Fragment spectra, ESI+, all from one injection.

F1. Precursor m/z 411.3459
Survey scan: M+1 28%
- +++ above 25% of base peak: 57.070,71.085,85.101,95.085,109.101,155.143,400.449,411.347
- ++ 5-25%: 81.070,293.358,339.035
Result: Best ion formula, uncertain: C25H47O4+. RT 1190 s.
Peak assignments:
  57.070 = C4H9+
  71.085 = C5H11+
  81.070 = C6H9+
  85.101 = C6H13+
  95.085 = C7H11+
  109.101 = C8H13+
  155.143 = C10H19O+
  411.347 = C25H47O4+ (precursor)

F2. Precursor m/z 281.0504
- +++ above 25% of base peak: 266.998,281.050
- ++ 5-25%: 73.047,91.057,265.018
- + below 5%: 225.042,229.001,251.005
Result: Likely siloxane background ion. (p = 0.95). RT 1191 s.

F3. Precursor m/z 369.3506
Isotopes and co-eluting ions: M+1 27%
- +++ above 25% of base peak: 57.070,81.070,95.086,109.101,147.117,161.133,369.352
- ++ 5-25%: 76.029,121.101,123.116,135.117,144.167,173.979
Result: Tentatively 5-beta-cholestan-3-beta,6-beta-diol, CC(C)CCCC(C)C1CCC2C3CC(O)C4CC(O)CCC4(C)C3CCC12C or a related isomer (C27H48O2, [M+H-2H2O]+). (p = 0.66). RT 1192 s.
Peak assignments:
  57.070 = C4H9+
  81.070 = C6H9+
  95.086 = C7H11+
  109.101 = C8H13+
  121.101 = C9H13+
  123.116 = C9H15+
  135.117 = C10H15+
  147.117 = C11H15+
  161.133 = C12H17+
  369.352 = C27H45+ (precursor)

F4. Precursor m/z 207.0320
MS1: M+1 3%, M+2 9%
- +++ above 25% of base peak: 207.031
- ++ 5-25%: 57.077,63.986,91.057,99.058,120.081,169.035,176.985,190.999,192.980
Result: Likely metal adduct ion. (p = 0.51). RT 1194 s.

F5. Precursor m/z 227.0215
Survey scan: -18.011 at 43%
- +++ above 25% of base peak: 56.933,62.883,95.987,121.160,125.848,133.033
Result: Likely inorganic or metal-containing ion. (p = 0.65). RT 1196 s.

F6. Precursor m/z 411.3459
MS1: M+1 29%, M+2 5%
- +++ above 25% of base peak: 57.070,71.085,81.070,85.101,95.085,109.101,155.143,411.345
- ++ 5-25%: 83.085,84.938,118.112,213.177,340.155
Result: Best ion formula, uncertain: C25H47O4+. RT 1196 s.
Peak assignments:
  57.070 = C4H9+
  71.085 = C5H11+
  81.070 = C6H9+
  83.085 = C6H11+
  85.101 = C6H13+
  95.085 = C7H11+
  109.101 = C8H13+
  155.143 = C10H19O+
  411.345 = C25H47O4+ (precursor)

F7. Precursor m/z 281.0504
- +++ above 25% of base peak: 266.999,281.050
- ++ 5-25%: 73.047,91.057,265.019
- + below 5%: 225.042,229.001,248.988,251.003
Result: Likely siloxane background ion. (p = 0.95). RT 1197 s.

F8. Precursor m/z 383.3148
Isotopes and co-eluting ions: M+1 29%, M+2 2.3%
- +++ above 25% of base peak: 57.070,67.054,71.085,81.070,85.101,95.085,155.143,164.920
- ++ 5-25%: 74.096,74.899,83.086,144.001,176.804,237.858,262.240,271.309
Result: Fragments with one fitting formula: 155.143 C10H19O+, 95.085 C7H11+, 85.101 C6H13+, 83.086 C6H11+, 81.070 C6H9+, 74.096 C4H12N+, 71.085 C5H11+, 67.054 C5H7+, 57.070 C4H9+. Formula: undetermined. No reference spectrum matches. RT 1201 s.

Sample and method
Organism: Homo sapiens
Instrument: Thermo Q Exactive Orbitrap
Run details: treatment: 13C3 serine tracer; strain: A549; material: lung cancer cells; time: 24 hours; method: reversed phase C18, positive mode; genotype: wild type
Study: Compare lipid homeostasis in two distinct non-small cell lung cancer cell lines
